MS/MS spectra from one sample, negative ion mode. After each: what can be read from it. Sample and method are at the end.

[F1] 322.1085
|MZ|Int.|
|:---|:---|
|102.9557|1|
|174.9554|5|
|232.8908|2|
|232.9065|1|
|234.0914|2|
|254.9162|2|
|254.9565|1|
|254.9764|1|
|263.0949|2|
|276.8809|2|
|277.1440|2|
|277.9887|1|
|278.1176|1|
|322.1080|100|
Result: Ion formula probably C19H16NO4-. Energy setting: 10.

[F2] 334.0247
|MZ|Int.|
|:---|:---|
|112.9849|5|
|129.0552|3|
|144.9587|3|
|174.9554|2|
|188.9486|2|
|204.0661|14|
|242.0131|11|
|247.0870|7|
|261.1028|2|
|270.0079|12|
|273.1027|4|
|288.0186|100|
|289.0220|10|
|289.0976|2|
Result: Precursor loses CH2O2 to 288.0186, CH2O2 + H2O to 270.0079. Energy setting: 25.

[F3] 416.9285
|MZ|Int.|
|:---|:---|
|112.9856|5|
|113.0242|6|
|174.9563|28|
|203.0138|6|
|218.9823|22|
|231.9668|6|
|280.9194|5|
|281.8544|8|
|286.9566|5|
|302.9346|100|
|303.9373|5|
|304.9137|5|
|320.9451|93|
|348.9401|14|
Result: Likely inorganic or metal-containing ion. (p = 0.80). Energy setting: 25.

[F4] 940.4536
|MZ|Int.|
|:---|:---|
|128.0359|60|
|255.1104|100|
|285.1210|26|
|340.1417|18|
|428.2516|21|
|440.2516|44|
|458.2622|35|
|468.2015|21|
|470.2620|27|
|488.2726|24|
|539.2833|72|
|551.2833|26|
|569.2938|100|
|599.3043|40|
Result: Tentatively CC(C)CC(NC(=O)C(CC(C)C)NC(=O)C(CO)NC(=O)C(C)NC(=O)C(CO)NC(=O)C(CCC(=O)O)NC(=O)C(Cc1c[nH]c2ccccc12)NC(=O)C(N)Cc1cnc[nH]1)C(=O)O or a related isomer (C43H63N11O13, [M-H]-). (p = 0.52). Energy setting: 30.
Annotated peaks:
- 340.1417 C17H18N5O3-
- 128.0359 C5H6NO3-
Chance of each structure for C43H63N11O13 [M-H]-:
- CC(C)CC(NC(=O)C(CC(C)C)NC(=O)C(CO)NC(=O)C(C)NC(=O)C(CO)NC(=O)C(CCC(=O)O)NC(=O)C(Cc1c[nH]c2ccccc12)NC(=O)C(N)Cc1cnc[nH]1)C(=O)O, p=0.37
- something else, p=0.63

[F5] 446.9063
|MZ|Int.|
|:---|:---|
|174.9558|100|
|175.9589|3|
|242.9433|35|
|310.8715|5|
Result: Likely inorganic or metal-containing ion. A better scan would help confirm this. (p = 0.78). Energy setting: 25.

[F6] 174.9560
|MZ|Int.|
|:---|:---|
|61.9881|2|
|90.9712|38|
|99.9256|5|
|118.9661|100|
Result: Likely inorganic or metal-containing ion. (p = 0.80). Energy setting: 50.

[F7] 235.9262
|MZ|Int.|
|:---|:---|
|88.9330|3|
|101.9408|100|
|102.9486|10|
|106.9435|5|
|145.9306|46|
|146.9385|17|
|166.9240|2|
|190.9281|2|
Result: Likely inorganic or metal-containing ion. (p = 0.80). Energy setting: 25.

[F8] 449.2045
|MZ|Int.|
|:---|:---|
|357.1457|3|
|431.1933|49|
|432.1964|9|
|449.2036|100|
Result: C21H29N4O7-; most likely C21H30N4O7 as [M-H]-. No structure assigned. Likely class: Polypeptides. A better scan would help confirm this. (p = 0.92). Energy setting: 10.
Annotated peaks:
- 449.2036 precursor
- 431.1933 C21H27N4O6- (loss of H2O)
- 357.1457 C19H21N2O5- (loss of C2H8N2O2)

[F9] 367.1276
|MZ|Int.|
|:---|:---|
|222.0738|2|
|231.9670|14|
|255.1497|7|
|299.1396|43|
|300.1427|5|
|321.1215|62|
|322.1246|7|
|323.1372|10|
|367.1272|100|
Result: Precursor loses CO2 to 323.1372, CH2O2 to 321.1215. Energy setting: 10.

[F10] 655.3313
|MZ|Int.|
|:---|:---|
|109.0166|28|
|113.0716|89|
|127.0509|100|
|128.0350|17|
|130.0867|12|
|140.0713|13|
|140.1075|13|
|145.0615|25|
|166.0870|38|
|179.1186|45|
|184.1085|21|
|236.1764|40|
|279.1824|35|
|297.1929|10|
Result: C29H47N6O11-; most likely C29H48N6O11 as [M-H]-. No structure assigned. Likely class: Polypeptides. A better scan would help confirm this. (p = 0.89). Energy setting: 50.
Annotated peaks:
- 297.1929 C14H25N4O3-
- 279.1824 C14H23N4O2-
- 236.1764 C13H22N3O-
- 184.1085 C8H14N3O2-
- 179.1186 C10H15N2O-
- 166.0870 C9H12NO2-
- 145.0615 C5H9N2O3-
- 140.1075 C8H14NO-
- 140.0713 C7H10NO2-
- 130.0867 C6H12NO2-
- 128.0350 C5H6NO3-
- 127.0509 C5H7N2O2-
- 113.0716 C5H9N2O-
- 109.0166 C5H3NO2-•

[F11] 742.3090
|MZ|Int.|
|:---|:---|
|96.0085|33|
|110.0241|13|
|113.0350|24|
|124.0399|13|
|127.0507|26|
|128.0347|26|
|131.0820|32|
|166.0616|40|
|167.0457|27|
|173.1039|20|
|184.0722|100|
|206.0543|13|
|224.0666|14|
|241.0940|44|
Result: Small ions: 173.1039 C6H13N4O2-, 131.0820 C5H11N2O2-, 128.0347 C5H6NO3-, 127.0507 C5H7N2O2-, 124.0399 C6H6NO2-, 113.0350 C4H5N2O2-, 110.0241 C5H4NO2-, 96.0085 C4H2NO2-. Energy setting: 50.

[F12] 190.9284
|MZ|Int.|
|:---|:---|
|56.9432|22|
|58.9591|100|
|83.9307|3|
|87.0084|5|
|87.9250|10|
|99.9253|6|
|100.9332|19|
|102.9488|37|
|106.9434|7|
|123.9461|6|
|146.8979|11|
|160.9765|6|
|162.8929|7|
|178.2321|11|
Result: Likely inorganic or metal-containing ion. (p = 0.80). Energy setting: 50.

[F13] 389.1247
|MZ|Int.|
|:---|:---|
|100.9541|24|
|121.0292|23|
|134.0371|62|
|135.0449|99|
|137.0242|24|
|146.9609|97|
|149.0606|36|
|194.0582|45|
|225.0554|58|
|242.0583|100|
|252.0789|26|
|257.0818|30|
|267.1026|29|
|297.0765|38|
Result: Ion formula probably C20H21O8-. (p = 0.79). Energy setting: 50.
Annotated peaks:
- 297.0765 C17H13O5- (loss of C3H8O3)
- 267.1026 C17H15O3-
- 257.0818 C15H13O4-
- 252.0789 C16H12O3-•
- 242.0583 C14H10O4-•
- 225.0554 C14H9O3-
- 194.0582 C10H10O4-•
- 149.0606 C9H9O2-
- 137.0242 C7H5O3-
- 135.0449 C8H7O2-
- 134.0371 C8H6O2-•
- 121.0292 C7H5O2-

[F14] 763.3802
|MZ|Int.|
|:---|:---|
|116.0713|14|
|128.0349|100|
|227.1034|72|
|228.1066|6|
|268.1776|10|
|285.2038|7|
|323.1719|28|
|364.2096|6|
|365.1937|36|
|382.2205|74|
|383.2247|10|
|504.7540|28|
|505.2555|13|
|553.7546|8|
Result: Small ions: 128.0349 C5H6NO3-, 116.0713 C5H10NO2-. Energy setting: 30.

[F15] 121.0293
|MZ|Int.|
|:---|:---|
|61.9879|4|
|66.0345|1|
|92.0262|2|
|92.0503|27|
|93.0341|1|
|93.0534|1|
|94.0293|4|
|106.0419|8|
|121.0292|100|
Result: Composition C7H5O2-; not identified further. Energy setting: 25.

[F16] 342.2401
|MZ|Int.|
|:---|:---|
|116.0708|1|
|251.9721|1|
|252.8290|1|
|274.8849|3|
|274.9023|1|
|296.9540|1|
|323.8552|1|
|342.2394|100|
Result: Ion formula probably C17H32N3O4-. A better scan would help confirm this. Energy setting: 10.

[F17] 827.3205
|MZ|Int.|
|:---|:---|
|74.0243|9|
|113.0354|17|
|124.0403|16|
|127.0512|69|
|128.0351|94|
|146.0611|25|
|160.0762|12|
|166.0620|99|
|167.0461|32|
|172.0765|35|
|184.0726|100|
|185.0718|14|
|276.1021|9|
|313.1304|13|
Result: Small ions: 128.0351 C5H6NO3-, 127.0512 C5H7N2O2-, 124.0403 C6H6NO2-, 113.0354 C4H5N2O2-, 74.0243 C2H4NO2-. Energy setting: 50.

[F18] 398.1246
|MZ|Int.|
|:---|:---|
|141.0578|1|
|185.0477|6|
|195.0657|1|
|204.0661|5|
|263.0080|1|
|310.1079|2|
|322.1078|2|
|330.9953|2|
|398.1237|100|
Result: [M-H]- of C21H21NO7, probably Narcotoline, COc1ccc2c(c1OC)C(=O)OC2C1c2c(cc3c(c2O)OCO3)CCN1C. Likely class: Protoberberine alkaloids and derivatives. (p = 0.81). Energy setting: 10.
Annotated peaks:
- 398.1237 precursor
- 322.1078 C19H16NO4- (loss of C2H4O3)
- 310.1079 C18H16NO4- (loss of C3H4O3)
- 204.0661 C11H10NO3- from *C1c2c(cc3c(c2O)OCO3)CCN1C
- 195.0657 C10H11O4-
- 185.0477 C11H7NO2-•
- 141.0578 C10H7N-•
Chance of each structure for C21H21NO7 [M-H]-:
- Narcotoline, COc1ccc2c(c1OC)C(=O)OC2C1c2c(cc3c(c2O)OCO3)CCN1C, p=0.81
- something else, p=0.19

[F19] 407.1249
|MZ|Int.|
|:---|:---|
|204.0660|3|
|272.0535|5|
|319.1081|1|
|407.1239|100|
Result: Ion formula probably C22H19N2O6-. Energy setting: 10.

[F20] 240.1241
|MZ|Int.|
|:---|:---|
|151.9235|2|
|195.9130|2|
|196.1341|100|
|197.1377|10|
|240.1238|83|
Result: C12H18NO4-; most likely C12H19NO4 as [M-H]-. No structure assigned. Likely class: Carboxylic acids and derivatives. (p = 0.86). Energy setting: 10.
Annotated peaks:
- 240.1238 precursor
- 196.1341 C11H18NO2- (loss of CO2)

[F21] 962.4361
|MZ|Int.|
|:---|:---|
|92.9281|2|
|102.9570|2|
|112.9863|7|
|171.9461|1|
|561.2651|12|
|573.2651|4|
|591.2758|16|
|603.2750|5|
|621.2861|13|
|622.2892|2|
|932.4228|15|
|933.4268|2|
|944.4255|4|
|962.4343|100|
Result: Precursor loses H2O to 944.4255, CH2O to 932.4228. Energy setting: 20.

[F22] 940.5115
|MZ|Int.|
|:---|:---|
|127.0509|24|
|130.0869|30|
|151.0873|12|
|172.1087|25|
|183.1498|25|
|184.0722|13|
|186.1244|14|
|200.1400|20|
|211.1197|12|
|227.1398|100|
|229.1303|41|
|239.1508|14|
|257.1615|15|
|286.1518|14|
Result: Small ions: 172.1087 C7H14N3O2-, 151.0873 C8H11N2O-, 130.0869 C6H12NO2-, 127.0509 C5H7N2O2-. Energy setting: 50.

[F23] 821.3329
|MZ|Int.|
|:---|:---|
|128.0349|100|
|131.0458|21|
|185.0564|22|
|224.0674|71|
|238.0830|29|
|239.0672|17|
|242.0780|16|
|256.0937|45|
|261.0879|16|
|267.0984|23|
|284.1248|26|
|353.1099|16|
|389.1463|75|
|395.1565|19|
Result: Small ions: 128.0349 C5H6NO3-. Energy setting: 30.

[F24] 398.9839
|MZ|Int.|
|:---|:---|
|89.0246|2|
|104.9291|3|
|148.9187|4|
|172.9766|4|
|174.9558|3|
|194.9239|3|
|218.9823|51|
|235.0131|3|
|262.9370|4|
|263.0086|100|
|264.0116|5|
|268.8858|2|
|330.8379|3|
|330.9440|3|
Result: Likely inorganic or metal-containing ion. A better scan would help confirm this. (p = 0.78). Energy setting: 25.

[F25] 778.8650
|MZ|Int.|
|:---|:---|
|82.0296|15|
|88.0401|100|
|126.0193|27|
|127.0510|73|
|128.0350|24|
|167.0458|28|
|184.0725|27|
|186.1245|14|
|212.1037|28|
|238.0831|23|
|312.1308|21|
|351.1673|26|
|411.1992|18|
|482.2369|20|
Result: Small ions: 128.0350 C5H6NO3-, 127.0510 C5H7N2O2-, 126.0193 C5H4NO3-, 88.0401 C3H6NO2-, 82.0296 C4H4NO-. Energy setting: 50.

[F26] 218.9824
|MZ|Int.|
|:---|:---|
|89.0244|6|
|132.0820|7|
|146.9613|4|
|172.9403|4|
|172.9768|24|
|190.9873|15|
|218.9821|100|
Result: Likely inorganic or metal-containing ion. (p = 0.80). Energy setting: 10.

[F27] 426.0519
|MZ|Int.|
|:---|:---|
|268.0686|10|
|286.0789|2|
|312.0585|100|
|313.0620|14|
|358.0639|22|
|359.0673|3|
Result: Tentative formulas, best first: C14H20NO10S2- 0.28. Energy setting: 30.

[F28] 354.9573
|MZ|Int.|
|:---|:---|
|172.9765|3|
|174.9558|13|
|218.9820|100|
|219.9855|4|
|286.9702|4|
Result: Likely inorganic or metal-containing ion. (p = 0.80). Energy setting: 20.

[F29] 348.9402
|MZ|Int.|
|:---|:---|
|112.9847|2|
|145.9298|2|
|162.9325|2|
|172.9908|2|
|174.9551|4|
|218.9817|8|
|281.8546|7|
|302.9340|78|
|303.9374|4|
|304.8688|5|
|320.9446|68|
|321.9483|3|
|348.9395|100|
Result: Likely inorganic or metal-containing ion. (p = 0.80). Energy setting: 10.

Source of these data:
Study organism: Homo sapiens
Title: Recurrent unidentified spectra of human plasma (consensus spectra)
